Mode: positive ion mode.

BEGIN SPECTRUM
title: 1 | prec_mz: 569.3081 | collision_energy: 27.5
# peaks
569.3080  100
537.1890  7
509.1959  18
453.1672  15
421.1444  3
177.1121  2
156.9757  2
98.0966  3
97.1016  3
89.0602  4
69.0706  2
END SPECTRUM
Fragments with one fitting formula: 98.0966 C6H12N+, 97.1016 C7H13+, 89.0602 C4H9O2+. Often a marker: 89.0602 (polyethylene glycol unit); isomers are possible.

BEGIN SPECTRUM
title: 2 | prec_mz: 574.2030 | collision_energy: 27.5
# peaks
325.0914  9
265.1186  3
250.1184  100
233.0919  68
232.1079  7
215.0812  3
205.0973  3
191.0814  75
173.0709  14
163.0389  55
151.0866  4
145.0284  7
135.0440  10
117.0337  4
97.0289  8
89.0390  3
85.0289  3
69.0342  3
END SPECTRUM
Formula candidates: C27H32N3O11+ 0.23. Fragments with one fitting formula: 97.0289 C5H5O2+.

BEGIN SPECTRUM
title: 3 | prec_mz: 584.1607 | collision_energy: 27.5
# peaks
524.6470  1
497.2946  2
459.1661  2
422.2417  2
181.0490  10 C9H9O4+
178.0576  3
177.0545  100 C10H9O3+
149.0594  11 C9H9O2+
145.0283  64 C9H5O2+
136.0617  5
134.0362  3
117.0337  31 C8H5O+
89.0390  13 C7H5+
86.0970  2
70.0658  2
END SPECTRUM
Tentative composition C25H30NO15+. Confidence 0.87.
Chance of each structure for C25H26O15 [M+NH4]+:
COc1cc(C=CC(=O)OC(C(=O)O)C(O)C(O)C(OC(=O)c2cc(OC)c(O)c(OC)c2)C(=O)O)ccc1O (in silico) (0.09)
COc1cc(C=CC(=O)OC(C(O)C(=O)O)C(O)C(OC(=O)c2cc(OC)c(O)c(OC)c2)C(=O)O)ccc1O (in silico) (0.04)
not listed (0.87)

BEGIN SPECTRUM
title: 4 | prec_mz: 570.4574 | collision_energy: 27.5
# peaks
553.4311  14 C29H61O9+ (NH3 lost)
371.2273  11 C16H35O9+ (C13H29N lost)
315.2894  4
221.1378  5 C10H21O5+
177.1122  26 C8H17O4+
133.0859  70 C6H13O3+
127.1484  4
117.0912  5 C6H13O2+
113.1329  5 C8H17+
111.1172  4
99.1172  6 C7H15+
89.0602  100 C4H9O2+
87.0446  6 C4H7O2+
85.1018  34 C6H13+
73.0655  7 C4H9O+
71.0863  54 C5H11+
69.0707  8 C5H9+
57.0707  60 C4H9+
END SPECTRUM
Tentatively CCCCCCCCCCCCCOCCOCCOCCOCCOCCOCCOCCOCCO or a related isomer (C29H60O9, [M+NH4]+). Likely class: Organooxygen compounds. Confidence 0.52.
Chance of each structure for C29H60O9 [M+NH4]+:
CCCCCCCCCCCCCOCCOCCOCCOCCOCCOCCOCCOCCO (0.41)
CC(C)CCCCCCCCCCOCCOCCOCCOCCOCCOCCOCCOCCO (0.10)
not listed (0.49)

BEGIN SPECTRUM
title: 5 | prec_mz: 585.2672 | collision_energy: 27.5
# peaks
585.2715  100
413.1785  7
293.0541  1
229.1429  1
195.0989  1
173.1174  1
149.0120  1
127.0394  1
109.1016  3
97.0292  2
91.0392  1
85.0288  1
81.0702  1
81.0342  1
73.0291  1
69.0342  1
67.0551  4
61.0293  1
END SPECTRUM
Fragments with one fitting formula: 173.1174 C9H17O3+, 127.0394 C6H7O3+, 109.1016 C8H13+, 91.0392 C3H7O3+, 85.0288 C4H5O2+, 81.0702 C6H9+, 73.0291 C3H5O2+.

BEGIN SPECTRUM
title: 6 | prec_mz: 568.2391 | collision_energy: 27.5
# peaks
353.1390  17
341.1380  24 C20H21O5+
193.0859  66 C11H13O3+
191.0708  8 C11H11O3+
187.0761  9 C12H11O2+
175.0754  100 C11H11O2+
169.1223  10 C10H17O2+
167.0704  83 C9H11O3+
161.0597  15 C10H9O2+
147.0800  12 C10H11O+
133.0648  17 C9H9O+
123.1173  12 C9H15+
119.0860  10 C9H11+
105.0702  18 C8H9+
91.0549  11 C7H7+
85.0291  13 C4H5O2+
81.0705  13 C6H9+
69.0343  8 C4H5O+
END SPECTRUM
Tentatively COc1cc(C2Oc3c(OC)cc(C=CCO)cc3C2COC2OC(CO)C(O)C(O)C2O)cc(OC)c1O or a related isomer (C27H34O12, [M+NH4]+). Likely class: 2-arylbenzofuran flavonoids. Confidence 0.52.

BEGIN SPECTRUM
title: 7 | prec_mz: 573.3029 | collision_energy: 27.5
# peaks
401.2873  4
313.2734  100 C19H37O3+
155.0104  24 C3H8O5P+
109.1015  5 C8H13+
109.0288  5 C6H5O2+
98.9846  34 H4O4P+
95.0861  18 C7H11+
85.1017  12 C6H13+
83.0860  9 C6H11+
81.0705  9 C6H9+
81.0339  5 C5H5O+
79.0548  5 C6H7+
71.0863  23 C5H11+
69.0706  6 C5H9+
67.0551  11 C5H7+
57.0707  26 C4H9+
57.0342  4 C3H5O+
55.0550  4 C4H7+
END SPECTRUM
Likely the lipid LPI 16:0 (C25H49O12P, [M+H]+). Confidence 0.79.

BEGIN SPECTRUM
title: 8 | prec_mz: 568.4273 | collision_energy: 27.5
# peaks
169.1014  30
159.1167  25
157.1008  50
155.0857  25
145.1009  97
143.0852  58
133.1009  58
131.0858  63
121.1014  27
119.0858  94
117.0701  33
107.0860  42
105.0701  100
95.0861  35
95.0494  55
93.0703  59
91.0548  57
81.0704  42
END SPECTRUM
Fragments with one fitting formula: 169.1014 C13H13+, 159.1167 C12H15+, 155.0857 C12H11+, 145.1009 C11H13+, 133.1009 C10H13+, 131.0858 C10H11+, 121.1014 C9H13+, 119.0858 C9H11+, 117.0701 C9H9+, 107.0860 C8H11+, 105.0701 C8H9+, 95.0861 C7H11+, 95.0494 C6H7O+, 93.0703 C7H9+, 91.0548 C7H7+, 81.0704 C6H9+. Often a marker: 91.0548 (benzyl or tropylium); isomers are possible.

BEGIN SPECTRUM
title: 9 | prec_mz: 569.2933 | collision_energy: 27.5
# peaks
569.2930  100 C27H46NaO11+ precursor
487.2196  1
471.2180  3
457.2046  2 C20H34NaO10+ (C7H12O lost)
407.2416  1 C21H36NaO6+ (C6H10O5 lost)
331.0997  1 C12H20NaO9+
259.0795  1 C9H16NaO7+
203.0509  1
185.0419  1 C6H10NaO5+
END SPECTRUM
Likely formula C27H46O11 ([M+Na]+, ion C27H46NaO11+). Confidence 0.90.

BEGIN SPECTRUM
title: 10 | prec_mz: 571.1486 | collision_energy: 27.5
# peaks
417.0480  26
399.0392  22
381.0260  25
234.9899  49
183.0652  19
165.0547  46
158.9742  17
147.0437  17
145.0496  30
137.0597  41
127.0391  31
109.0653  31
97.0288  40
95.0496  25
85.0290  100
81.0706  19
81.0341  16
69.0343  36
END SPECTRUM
Fragments with one fitting formula: 145.0496 C6H9O4+, 127.0391 C6H7O3+, 109.0653 C7H9O+, 97.0288 C5H5O2+, 95.0496 C6H7O+, 85.0290 C4H5O2+, 81.0341 C5H5O+.

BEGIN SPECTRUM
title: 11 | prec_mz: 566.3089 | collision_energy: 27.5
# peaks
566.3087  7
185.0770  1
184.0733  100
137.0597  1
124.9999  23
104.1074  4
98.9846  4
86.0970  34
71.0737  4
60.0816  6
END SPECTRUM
Formula candidates: C26H49NO10P+ 0.55; C31H45NNaO7+ 0.39. Assuming C26H49NO10P+: main product ions: 184.0733 C5H15NO4P+, 124.9999 C2H6O4P+, 104.1074 C5H14NO+, 86.0970 C5H12N+, 60.0816 C3H10N+.

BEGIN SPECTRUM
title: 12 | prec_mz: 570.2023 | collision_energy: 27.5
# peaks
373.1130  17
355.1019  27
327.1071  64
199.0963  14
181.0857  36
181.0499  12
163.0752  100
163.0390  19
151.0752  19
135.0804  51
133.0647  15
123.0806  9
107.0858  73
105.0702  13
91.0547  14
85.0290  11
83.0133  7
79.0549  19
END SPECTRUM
Formula candidates: C22H36NO16+ 0.88. Assuming C22H36NO16+: main product ions: 373.1130 C16H21O10+, 327.1071 C15H19O8+, 199.0963 C10H15O4+, 181.0857 C10H13O3+, 181.0499 C9H9O4+, 163.0752 C10H11O2+, 163.0390 C9H7O3+, 151.0752 C9H11O2+, 135.0804 C9H11O+, 133.0647 C9H9O+, 123.0806 C8H11O+, 107.0858 C8H11+, 105.0702 C8H9+, 91.0547 C7H7+, 85.0290 C4H5O2+, 83.0133 C4H3O2+, 79.0549 C6H7+.

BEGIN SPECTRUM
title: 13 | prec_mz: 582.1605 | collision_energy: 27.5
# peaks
334.1471  8
325.0918  14 C15H17O8+
258.0760  100 C14H12NO4+
240.0653  22 C14H10NO3+
230.0811  7 C13H12NO3+
228.0656  7 C13H10NO3+
227.0576  16 C13H9NO3+•
181.0492  4
170.0601  3
163.0389  99 C9H7O3+
145.0285  13 C9H5O2+
135.0441  17 C8H7O2+
117.0336  7 C8H5O+
107.0495  2
97.0289  13 C5H5O2+
89.0391  7 C7H5+
85.0290  3
69.0342  5 C4H5O+
END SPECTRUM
Tentative composition C29H28NO12+. Confidence 0.84.

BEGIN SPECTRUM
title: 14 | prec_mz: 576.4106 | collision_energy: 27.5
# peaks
559.3837  21 C30H55O9+ (NH3 lost)
447.2586  18 C22H39O9+ (C8H19N lost)
321.2421  11
277.2162  40 C18H29O2+
233.1901  22 C16H25O+
221.1375  7
209.1174  8 C12H17O3+
177.1125  24 C8H17O4+
165.0909  18 C10H13O2+
147.0803  14 C10H11O+
133.0860  66 C6H13O3+
130.0866  9
121.0651  37 C8H9O+
93.0705  9 C7H9+
91.0548  7 C7H7+
89.0603  100 C4H9O2+
87.0447  15 C4H7O2+
57.0707  77 C4H9+
END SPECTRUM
[M+NH4]+ of C30H54O9; best candidate, uncertain: Anapoe-X-114, CC(C)(C)CC(C)(C)c1ccc(OCCOCCOCCOCCOCCOCCOCCOCCO)cc1. Confidence 0.53.
Chance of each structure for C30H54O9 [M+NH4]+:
Anapoe-X-114, CC(C)(C)CC(C)(C)c1ccc(OCCOCCOCCOCCOCCOCCOCCOCCO)cc1 (0.53)
CCCCCCCCc1ccc(OCCOCCOCCOCCOCCOCCOCCOCCO)cc1 (0.11)
not listed (0.36)

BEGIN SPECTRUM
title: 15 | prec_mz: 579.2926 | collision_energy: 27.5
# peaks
337.2735  59 C21H37O3+
317.0634  12 C9H18O10P+
263.2370  22 C18H31O+
245.2266  11 C18H29+
155.0103  100 C3H8O5P+
109.1015  16 C8H13+
107.0859  8 C8H11+
98.9846  90 H4O4P+
95.0860  41 C7H11+
93.0704  16 C7H9+
91.0548  9 C7H7+
81.0705  46 C6H9+
81.0341  9 C5H5O+
79.0548  13 C6H7+
69.0706  11 C5H9+
67.0550  40 C5H7+
57.0343  8 C3H5O+
55.0550  9 C4H7+
END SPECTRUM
Tentative composition C27H48O11P+. Likely class: Glycerophospholipids. Confidence 0.81.

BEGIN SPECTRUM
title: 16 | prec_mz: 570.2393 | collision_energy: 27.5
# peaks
171.1379  100 C10H19O2+
153.1273  65 C10H17O+
135.1169  10 C10H15+
127.0391  19 C6H7O3+
125.1326  8 C9H17+
109.0287  12 C6H5O2+
105.0187  8 C3H5O4+
97.0652  12 C6H9O+
97.0289  9 C5H5O2+
95.0860  11 C7H11+
87.0083  10 C3H3O3+
85.0290  29 C4H5O2+
83.0861  15 C6H11+
81.0704  9 C6H9+
81.0342  10 C5H5O+
69.0706  36 C5H9+
69.0343  13 C4H5O+
55.0550  6 C4H7+
END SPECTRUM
Tentative composition C23H40NO15+. Confidence 0.82.

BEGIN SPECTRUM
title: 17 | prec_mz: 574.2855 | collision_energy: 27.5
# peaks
229.1590  64 C16H21O+
197.1327  44 C15H17+
171.1170  67 C13H15+
169.1016  41 C13H13+
159.1166  71 C12H15+
157.1010  88 C12H13+
145.1010  76 C11H13+
143.0855  52 C11H11+
142.0777  36 C11H10+•
133.1015  42 C10H13+
131.0855  38 C10H11+
121.1015  34 C9H13+
119.0858  35 C9H11+
107.0858  48 C8H11+
105.0703  100 C8H9+
95.0861  35 C7H11+
93.0704  77 C7H9+
81.0705  65 C6H9+
END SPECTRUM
Likely formula C27H40O12 ([M+NH4]+, ion C27H44NO12+). Confidence 0.78.

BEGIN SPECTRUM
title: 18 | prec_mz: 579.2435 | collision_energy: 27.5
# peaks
332.1953  6
331.1902  100 C20H27O4+
313.1797  45 C20H25O3+
295.1691  11 C20H23O2+
285.1479  14
277.1579  4
262.1356  5
247.1130  4
203.1067  10 C13H15O2+
201.0906  7 C13H13O2+
193.0859  8 C11H13O3+
177.0542  11 C10H9O3+
165.0547  18 C9H9O3+
163.0758  3
121.1016  4
119.0857  17 C9H11+
111.0807  7 C7H11O+
95.0862  6 C7H11+
END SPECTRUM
Likely formula C29H38O12 ([M+H]+, ion C29H39O12+). Likely class: Prenol lipids. Confidence 0.83.

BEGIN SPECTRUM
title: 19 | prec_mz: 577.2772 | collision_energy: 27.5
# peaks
335.2578  58 C21H35O3+
261.2213  47 C18H29O+
243.2107  18 C18H27+
155.0103  83 C3H8O5P+
135.1168  20 C10H15+
131.0854  16 C10H11+
121.1013  24 C9H13+
119.0856  14 C9H11+
109.1014  18 C8H13+
107.0860  25 C8H11+
105.0703  15 C8H9+
98.9847  100 H4O4P+
95.0860  41 C7H11+
93.0704  44 C7H9+
91.0546  20 C7H7+
81.0705  43 C6H9+
79.0549  28 C6H7+
67.0550  40 C5H7+
END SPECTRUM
Tentative composition C27H46O11P+. Confidence 0.78.

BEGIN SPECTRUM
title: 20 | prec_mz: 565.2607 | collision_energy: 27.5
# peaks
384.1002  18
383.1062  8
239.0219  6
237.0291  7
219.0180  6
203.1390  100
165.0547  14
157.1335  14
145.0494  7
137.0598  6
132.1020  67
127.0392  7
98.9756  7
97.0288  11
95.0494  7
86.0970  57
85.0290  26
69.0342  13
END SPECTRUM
Fragments with one fitting formula: 157.1335 C8H17N2O+, 132.1020 C6H14NO2+, 127.0392 C6H7O3+, 97.0288 C5H5O2+, 95.0494 C6H7O+, 86.0970 C5H12N+, 85.0290 C4H5O2+. Often a marker: 86.0970 (leucine or isoleucine immonium); isomers are possible.

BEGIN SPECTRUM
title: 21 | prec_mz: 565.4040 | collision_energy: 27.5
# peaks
565.4039  100 C40H53O2+ precursor
173.1326  22 C13H17+
171.1167  24 C13H15+
169.1014  24 C13H13+
167.1068  26 C10H15O2+
157.1013  43 C12H13+
145.1012  46 C11H13+
143.0855  27 C11H11+
133.1013  41 C10H13+
131.0854  27 C10H11+
121.1014  48 C9H13+
119.0856  58 C9H11+
107.0859  34 C8H11+
105.0702  57 C8H9+
95.0860  26 C7H11+
93.0705  44 C7H9+
91.0547  35 C7H7+
81.0704  28 C6H9+
END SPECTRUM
Tentatively CC(C#CC1=C(C)CC(O)CC1(C)C)=CC=CC(C)=CC=CC=C(C)C=CC=C(C)C#CC1C(C)=CC(O)CC1(C)C or a related isomer (C40H52O2, [M+H]+). Likely class: Prenol lipids. Confidence 0.51.
Chance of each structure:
violaxanthin, CC(C=CC=C(C)C=CC12OC1(C)CC(O)CC2(C)C)=CC=CC=C(C)C=CC=C(C)C=CC12OC1(C)CC(O)CC2(C)C as [M+H-2H2O]+ (0.05)
CC(C#CC1=C(C)CC(O)CC1(C)C)=CC=CC(C)=CC=CC=C(C)C=CC=C(C)C#CC1C(C)=CC(O)CC1(C)C as [M+H]+ (0.05)
not listed (0.90)

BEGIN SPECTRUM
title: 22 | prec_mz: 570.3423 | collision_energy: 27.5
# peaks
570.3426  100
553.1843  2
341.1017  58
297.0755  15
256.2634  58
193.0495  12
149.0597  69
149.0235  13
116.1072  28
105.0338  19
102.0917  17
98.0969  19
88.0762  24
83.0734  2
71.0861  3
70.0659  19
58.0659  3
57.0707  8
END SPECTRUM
Formula candidates: C33H48NO7+ 0.77. Assuming C33H48NO7+: main product ions: 341.1017 C19H17O6+, 297.0755 C17H13O5+, 256.2634 C16H34NO+, 193.0495 C10H9O4+, 149.0597 C9H9O2+, 149.0235 C8H5O3+, 116.1072 C6H14NO+, 105.0338 C7H5O+, 102.0917 C5H12NO+, 98.0969 C6H12N+, 88.0762 C4H10NO+, 71.0861 C5H11+, 70.0659 C4H8N+, 58.0659 C3H8N+, 57.0707 C4H9+.

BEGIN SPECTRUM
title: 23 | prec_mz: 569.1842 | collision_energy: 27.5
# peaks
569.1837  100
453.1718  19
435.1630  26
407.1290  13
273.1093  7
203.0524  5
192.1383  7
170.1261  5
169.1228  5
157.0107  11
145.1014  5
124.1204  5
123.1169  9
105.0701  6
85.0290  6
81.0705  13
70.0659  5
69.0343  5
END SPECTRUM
Fragments with one fitting formula: 169.1228 C10H17O2+, 145.1014 C11H13+, 123.1169 C9H15+, 105.0701 C8H9+, 85.0290 C4H5O2+, 81.0705 C6H9+.

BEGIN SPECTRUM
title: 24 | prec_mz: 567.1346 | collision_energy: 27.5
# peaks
449.7435  4
326.0939  3
295.8829  4
193.1783  4
181.0492  18 C9H9O4+
180.9240  3
178.0588  4
177.0546  100 C10H9O3+
171.0637  4
149.0600  8 C9H9O2+
145.0284  47 C9H5O2+
129.9528  3
117.0339  22 C8H5O+
89.0392  13 C7H5+
END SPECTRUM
Tentative composition C25H27O15+. Confidence 0.66.
Chance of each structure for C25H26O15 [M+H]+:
COc1cc(C=CC(=O)OC(C(=O)O)C(O)C(O)C(OC(=O)c2cc(OC)c(O)c(OC)c2)C(=O)O)ccc1O (in silico) (0.13)
not listed (0.87)

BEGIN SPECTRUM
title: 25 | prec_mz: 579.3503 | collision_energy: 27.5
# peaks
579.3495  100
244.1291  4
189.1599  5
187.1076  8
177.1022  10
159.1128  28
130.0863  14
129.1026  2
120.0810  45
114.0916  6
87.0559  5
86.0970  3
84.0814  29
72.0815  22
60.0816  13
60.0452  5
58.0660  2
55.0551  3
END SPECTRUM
Formula candidates: C28H47N6O7+ 0.12. Fragments with one fitting formula: 159.1128 C7H15N2O2+, 130.0863 C6H12NO2+, 129.1026 C6H13N2O+, 120.0810 C8H10N+, 114.0916 C6H12NO+, 87.0559 C3H7N2O+, 86.0970 C5H12N+, 84.0814 C5H10N+. Often a marker: 120.0810 (phenylalanine immonium), 84.0814 (lysine or pipecolate immonium); isomers are possible.

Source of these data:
Source given for the study: Leonurus japonicus
MS platform: Q Exactive
Title: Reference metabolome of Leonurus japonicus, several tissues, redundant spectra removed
